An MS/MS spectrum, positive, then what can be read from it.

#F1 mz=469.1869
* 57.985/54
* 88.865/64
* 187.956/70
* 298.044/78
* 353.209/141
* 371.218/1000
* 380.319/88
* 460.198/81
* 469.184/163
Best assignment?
Tentative composition C21H34NaO8S+. Retention time: 167 s.

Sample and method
Sample origin: Rattus
Acquired on: Q Exactive
Preparation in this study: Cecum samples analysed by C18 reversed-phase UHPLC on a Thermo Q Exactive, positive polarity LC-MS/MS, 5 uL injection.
Material: cecum
Method: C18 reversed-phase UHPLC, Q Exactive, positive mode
Data set: SEED - Rat Cecum
Keywords: SEED, CMI, rat, cecum
